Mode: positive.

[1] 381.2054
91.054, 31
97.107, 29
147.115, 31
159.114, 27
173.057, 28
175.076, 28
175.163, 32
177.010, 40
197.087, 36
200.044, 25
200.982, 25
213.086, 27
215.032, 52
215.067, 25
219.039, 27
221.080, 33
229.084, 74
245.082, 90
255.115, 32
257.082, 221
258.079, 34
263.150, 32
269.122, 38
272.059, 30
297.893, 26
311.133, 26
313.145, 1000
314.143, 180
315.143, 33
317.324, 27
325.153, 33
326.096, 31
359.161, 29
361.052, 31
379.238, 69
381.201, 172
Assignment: Ion C24H29O4+, likely [M+H]+ of C24H28O4; structure open. A better scan would help confirm this. Estimated probability 0.71. Elutes at 624 s.
Assigned peaks: 381.201 C24H29O4+ precursor | 313.145 C19H21O4+ (loss of C5H8) | 257.082 C15H13O4+ (loss of C9H16)

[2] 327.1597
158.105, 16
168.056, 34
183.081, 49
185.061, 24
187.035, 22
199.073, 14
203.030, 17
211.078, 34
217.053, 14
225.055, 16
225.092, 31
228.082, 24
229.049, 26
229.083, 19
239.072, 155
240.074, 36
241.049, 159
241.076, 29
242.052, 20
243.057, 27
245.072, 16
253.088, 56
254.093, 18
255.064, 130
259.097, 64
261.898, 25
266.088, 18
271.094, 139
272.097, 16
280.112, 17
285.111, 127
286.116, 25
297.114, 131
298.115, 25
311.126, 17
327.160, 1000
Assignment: Ion formula C20H23O4+; adduct and structure open. A better scan would help confirm this. Elutes at 642 s.

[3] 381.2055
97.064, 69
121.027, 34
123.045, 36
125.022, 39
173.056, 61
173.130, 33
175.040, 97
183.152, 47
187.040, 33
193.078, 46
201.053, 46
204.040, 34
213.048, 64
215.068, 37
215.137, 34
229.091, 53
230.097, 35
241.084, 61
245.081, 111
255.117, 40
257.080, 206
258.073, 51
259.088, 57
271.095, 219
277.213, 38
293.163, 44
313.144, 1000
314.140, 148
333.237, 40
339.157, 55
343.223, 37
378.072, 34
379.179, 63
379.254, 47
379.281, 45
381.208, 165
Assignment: Ion formula probably C24H29O4+. Estimated probability 0.60. Elutes at 626 s.
Assigned peaks: 381.208 C24H29O4+ precursor | 313.144 C19H21O4+ (loss of C5H8) | 257.080 C15H13O4+ (loss of C9H16) | 245.081 C14H13O4+ (loss of C10H16) | 97.064 C6H9O+

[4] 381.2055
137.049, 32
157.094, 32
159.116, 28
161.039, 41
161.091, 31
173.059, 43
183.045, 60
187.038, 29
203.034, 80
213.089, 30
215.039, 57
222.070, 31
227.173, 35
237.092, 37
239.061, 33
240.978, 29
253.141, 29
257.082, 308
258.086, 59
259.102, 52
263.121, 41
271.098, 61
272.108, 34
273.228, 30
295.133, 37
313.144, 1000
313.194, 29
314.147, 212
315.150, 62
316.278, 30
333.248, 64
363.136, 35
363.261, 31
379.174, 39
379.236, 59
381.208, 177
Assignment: Ion C24H29O4+, likely [M+H]+ of C24H28O4; structure open. A better scan would help confirm this. Estimated probability 0.72. Elutes at 625 s.
Assigned peaks: 381.208 C24H29O4+ precursor | 313.144 C19H21O4+ (loss of C5H8) | 257.082 C15H13O4+ (loss of C9H16) | 203.034 C11H7O4+ (loss of C13H22) | 183.045 C12H7O2+ (loss of C12H22O2) | 173.059 C11H9O2+

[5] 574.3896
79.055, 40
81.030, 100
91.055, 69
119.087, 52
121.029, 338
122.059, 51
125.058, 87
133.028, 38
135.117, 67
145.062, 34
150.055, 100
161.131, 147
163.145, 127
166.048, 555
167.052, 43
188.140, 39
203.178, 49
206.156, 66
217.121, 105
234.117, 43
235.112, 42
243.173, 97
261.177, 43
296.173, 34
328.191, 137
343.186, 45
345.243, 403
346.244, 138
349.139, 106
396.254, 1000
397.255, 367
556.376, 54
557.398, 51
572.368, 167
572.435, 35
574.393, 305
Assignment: By mass alone: 135.117 C10H15+, 91.055 C7H7+. Elutes at 632 s.

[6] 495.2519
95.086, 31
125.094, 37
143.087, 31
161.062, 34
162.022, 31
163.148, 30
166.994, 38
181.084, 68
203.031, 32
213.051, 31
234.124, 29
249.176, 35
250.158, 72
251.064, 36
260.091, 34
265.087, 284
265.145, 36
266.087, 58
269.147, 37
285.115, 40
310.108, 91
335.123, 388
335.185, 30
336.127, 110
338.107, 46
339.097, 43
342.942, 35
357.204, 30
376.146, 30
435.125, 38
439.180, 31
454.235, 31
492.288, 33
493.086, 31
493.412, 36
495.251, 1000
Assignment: By mass alone: 163.148 C12H19+, 95.086 C7H11+. Elutes at 643 s.

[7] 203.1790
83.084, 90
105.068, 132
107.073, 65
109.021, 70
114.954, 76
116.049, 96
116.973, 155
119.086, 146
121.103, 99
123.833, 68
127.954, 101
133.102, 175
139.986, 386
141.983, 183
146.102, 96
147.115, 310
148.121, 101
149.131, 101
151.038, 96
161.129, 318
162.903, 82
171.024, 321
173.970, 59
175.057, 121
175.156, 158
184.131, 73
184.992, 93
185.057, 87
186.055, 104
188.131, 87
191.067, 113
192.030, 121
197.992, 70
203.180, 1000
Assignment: Ion formula C15H23+; adduct and structure open. A better scan would help confirm this. Much of the strong signal is not assigned to this ion. Elutes at 627 s.

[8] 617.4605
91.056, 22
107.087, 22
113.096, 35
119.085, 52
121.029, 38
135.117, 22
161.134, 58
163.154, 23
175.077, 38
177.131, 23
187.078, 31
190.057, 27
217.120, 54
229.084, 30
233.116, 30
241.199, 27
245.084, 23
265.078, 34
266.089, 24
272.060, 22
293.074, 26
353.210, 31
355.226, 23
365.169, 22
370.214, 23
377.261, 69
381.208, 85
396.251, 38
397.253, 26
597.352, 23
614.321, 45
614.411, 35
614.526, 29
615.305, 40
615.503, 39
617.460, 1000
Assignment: By mass alone: 135.117 C10H15+, 119.085 C9H11+, 113.096 C7H13O+. Elutes at 626 s.

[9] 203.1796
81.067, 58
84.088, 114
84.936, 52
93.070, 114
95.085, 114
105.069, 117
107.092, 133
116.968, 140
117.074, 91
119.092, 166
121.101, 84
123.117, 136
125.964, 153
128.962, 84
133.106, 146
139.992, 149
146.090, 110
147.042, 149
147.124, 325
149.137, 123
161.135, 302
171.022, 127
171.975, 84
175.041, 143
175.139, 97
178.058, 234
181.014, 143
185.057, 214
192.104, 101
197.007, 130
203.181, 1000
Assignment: By mass alone: 123.117 C9H15+, 121.101 C9H13+, 95.085 C7H11+, 93.070 C7H9+. Elutes at 625 s.

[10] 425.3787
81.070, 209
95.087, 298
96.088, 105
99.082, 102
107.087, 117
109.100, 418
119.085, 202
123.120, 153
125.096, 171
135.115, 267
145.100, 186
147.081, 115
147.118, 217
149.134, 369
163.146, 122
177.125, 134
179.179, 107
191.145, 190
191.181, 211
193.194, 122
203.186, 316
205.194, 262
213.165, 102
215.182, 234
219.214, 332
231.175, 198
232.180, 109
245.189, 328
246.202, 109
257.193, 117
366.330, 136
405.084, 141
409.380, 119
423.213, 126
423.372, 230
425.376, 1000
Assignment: Ion formula C30H49O+; adduct and structure open. Elutes at 647 s.

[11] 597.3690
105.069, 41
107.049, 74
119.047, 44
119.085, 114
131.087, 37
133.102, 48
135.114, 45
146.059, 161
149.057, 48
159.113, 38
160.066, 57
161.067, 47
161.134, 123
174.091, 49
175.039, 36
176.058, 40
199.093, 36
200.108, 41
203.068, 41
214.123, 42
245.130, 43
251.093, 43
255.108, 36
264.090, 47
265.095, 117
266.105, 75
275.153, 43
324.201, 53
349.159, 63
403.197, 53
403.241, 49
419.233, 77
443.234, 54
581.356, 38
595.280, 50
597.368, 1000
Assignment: By mass alone: 159.113 C7H15N2O2+, 119.085 C9H11+, 107.049 C7H7O+. Elutes at 640 s.

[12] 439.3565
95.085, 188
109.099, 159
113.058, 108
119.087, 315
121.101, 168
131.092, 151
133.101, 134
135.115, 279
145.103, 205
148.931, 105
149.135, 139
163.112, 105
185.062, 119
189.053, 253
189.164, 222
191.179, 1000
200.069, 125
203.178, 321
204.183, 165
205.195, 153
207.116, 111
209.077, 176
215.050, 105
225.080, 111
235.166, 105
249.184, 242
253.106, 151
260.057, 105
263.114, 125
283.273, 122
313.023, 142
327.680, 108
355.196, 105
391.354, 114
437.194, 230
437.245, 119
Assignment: By mass alone: 163.112 C11H15O+, 133.101 C10H13+, 121.101 C9H13+, 95.085 C7H11+. Elutes at 626 s.

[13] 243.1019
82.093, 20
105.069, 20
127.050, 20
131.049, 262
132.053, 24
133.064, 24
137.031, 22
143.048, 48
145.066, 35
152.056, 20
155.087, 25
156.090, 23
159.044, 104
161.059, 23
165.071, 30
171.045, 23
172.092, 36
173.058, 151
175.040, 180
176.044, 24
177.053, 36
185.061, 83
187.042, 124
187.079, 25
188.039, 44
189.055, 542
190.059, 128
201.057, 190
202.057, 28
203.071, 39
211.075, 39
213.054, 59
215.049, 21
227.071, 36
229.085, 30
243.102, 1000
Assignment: Ion formula C15H15O3+; adduct and structure open. A better scan would help confirm this. Estimated probability 0.97. Elutes at 641 s.
Chance of each structure for C15H16O4 [M+H-H2O]+: Micromarin F, COc1ccc2ccc(=O)oc2c1CC=C(C)CO: 0.08 | Auraptenol, C=C(C)C(O)Cc1c(OC)ccc2ccc(=O)oc12: 0.03 | other: 0.89
Assigned peaks: 243.102 C15H15O3+ precursor | 213.054 C13H9O3+ (loss of C2H6) | 211.075 C14H11O2+ (loss of CH4O) | 203.071 C12H11O3+ (loss of C3H4) | 189.055 C11H9O3+ (loss of C4H6) | 175.040 C10H7O3+ (loss of C5H8) | 171.045 C11H7O2+ (loss of C4H8O) | 165.071 C13H9+ (loss of C2H6O3) | 161.059 C10H9O2+ (loss of C5H6O) | 159.044 C10H7O2+ (loss of C5H8O) | 143.048 C10H7O+ (loss of C5H8O2) | 133.064 C9H9O+ (loss of C6H6O2) | 131.049 C9H7O+ (loss of C6H8O2)

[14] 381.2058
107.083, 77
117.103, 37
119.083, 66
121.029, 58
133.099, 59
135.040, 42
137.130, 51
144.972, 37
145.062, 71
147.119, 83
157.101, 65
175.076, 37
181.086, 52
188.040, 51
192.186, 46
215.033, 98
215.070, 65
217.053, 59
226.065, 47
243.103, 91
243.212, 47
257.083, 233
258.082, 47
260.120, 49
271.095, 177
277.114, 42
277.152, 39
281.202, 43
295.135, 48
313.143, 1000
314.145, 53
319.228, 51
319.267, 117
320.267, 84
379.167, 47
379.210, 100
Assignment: Ion formula probably C24H29O4+. Estimated probability 0.60. Elutes at 636 s.
Assigned peaks: 313.143 C19H21O4+ (loss of C5H8) | 271.095 C16H15O4+ (loss of C8H14) | 215.070 C13H11O3+ (loss of C11H18O) | 181.086 C10H13O3+ | 157.101 C12H13+ | 121.029 C7H5O2+

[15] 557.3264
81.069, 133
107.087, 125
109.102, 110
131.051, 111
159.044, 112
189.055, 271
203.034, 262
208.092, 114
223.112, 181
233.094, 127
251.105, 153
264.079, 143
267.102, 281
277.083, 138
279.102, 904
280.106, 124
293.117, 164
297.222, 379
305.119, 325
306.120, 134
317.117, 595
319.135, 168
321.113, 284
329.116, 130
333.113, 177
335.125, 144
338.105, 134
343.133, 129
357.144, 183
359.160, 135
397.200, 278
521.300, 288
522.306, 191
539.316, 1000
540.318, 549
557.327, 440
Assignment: Mass differences fit H2O to 539.316. By mass alone: 109.102 C8H13+, 81.069 C6H9+. Elutes at 641 s.

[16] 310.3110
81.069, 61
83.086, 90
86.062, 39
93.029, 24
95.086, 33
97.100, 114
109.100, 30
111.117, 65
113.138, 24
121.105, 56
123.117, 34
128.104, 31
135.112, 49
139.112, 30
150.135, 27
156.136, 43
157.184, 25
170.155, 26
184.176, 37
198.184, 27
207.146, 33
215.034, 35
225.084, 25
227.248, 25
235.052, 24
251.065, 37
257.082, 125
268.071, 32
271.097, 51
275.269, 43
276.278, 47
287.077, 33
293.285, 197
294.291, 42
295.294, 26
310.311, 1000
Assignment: A weak lead: FA 20:1 amide, C20H39NO, [M+H]+. Elutes at 620 s.

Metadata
Organism or sample type: Citrus sinensis
Instrument: maXis 4G
Preparation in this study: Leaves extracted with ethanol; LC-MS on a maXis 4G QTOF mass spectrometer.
This injection: extract: ethanol; method: maXis 4G LC-MS; material: leaf
Data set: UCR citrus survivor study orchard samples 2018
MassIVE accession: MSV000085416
